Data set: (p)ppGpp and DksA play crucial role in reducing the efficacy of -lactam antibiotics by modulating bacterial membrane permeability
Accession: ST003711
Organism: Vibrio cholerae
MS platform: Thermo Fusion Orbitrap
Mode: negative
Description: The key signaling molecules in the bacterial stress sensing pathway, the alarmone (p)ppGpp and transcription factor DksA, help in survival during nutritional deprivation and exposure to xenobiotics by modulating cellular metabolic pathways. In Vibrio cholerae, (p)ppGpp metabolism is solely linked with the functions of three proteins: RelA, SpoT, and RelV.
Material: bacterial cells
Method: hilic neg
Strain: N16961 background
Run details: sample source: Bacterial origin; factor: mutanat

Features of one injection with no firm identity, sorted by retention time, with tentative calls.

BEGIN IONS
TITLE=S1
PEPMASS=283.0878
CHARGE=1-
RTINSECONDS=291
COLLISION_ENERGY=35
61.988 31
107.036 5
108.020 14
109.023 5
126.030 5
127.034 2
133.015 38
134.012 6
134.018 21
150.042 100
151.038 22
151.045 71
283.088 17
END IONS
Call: Composition C10H12N5O5-; not identified further. Class: Purine nucleosides. What was isolated is the M+1 isotope of that ion. Estimated probability 0.98.

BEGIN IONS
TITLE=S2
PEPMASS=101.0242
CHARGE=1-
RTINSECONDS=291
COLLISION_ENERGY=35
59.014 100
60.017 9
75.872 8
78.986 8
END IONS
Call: Best ion formula, uncertain: C4H5O3-. Possibly formed in the source. Estimated probability 0.60.
Annotated peaks: m/z 59.014 C2H3O2- (loss of C2H2O)

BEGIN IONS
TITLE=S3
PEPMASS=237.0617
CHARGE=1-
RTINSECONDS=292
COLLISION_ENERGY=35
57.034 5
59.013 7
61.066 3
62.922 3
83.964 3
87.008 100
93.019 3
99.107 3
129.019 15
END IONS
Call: [M-H]- of C8H14O8; best candidate, uncertain: O=C(O)C(=O)CC(O)C(O)C(O)C(O)CO. Estimated probability 0.51.
Annotated peaks: m/z 57.034 C3H5O-; m/z 59.013 C2H3O2-; m/z 87.008 C3H3O3-; m/z 129.019 C5H5O4-
Structure candidates for C8H14O8 [M-H]-, most likely first: O=C(O)C(=O)CC(O)C(O)C(O)C(O)CO, p=51%; 3-Deoxy-manno-oct-2-ulosonic acid, O=C(O)C1(O)CC(O)C(O)C(C(O)CO)O1, p=26%; none of these, p=23%

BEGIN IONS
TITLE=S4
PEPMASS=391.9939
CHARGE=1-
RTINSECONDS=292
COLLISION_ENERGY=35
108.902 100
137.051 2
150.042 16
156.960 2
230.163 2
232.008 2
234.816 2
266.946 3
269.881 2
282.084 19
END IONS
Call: Reads as inorganic or metal-containing ion. This scan alone may not settle the call. Estimated probability 0.78.

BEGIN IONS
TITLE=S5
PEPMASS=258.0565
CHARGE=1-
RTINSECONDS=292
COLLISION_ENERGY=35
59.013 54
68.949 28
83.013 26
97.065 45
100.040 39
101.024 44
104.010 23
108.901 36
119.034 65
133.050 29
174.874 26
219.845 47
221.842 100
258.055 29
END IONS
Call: Likely formula C8H15NO6 ([M+Cl]-, ion C8H15ClNO6-). Class: Organooxygen compounds. What was isolated is the M+2 isotope of that ion. Estimated probability 0.91.

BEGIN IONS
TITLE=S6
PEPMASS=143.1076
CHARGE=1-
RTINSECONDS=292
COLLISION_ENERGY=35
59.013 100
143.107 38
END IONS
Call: Likely formula C8H16O2 ([M-H]-, ion C8H15O2-). Estimated probability 0.73.
Annotated peaks: m/z 59.013 C2H3O2- (loss of C6H12); m/z 143.107 precursor
Structure candidates for C8H16O2 [M-H]-, most likely first: Hexyl acetate, CCCCCCOC(C)=O, p=25%; none of these, p=75%

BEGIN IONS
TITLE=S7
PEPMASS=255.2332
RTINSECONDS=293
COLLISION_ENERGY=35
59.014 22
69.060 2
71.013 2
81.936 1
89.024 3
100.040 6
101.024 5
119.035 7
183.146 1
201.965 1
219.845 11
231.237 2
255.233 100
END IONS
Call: Likely formula C16H32O2 ([M-H]-, ion C16H31O2-).

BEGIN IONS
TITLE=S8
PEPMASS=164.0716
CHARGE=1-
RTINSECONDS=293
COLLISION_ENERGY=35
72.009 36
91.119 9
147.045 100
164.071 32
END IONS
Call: Likely formula C9H11NO2 ([M-H]-, ion C9H10NO2-). Estimated probability 0.87.
Annotated peaks: m/z 72.009 C2H2NO2- (loss of C7H8); m/z 147.045 C9H7O2- (loss of NH3); m/z 164.071 precursor
Structure candidates for C9H11NO2 [M-H]-, most likely first: Phenylalanine, NC(Cc1ccccc1)C(=O)O, p=26%; none of these, p=74%
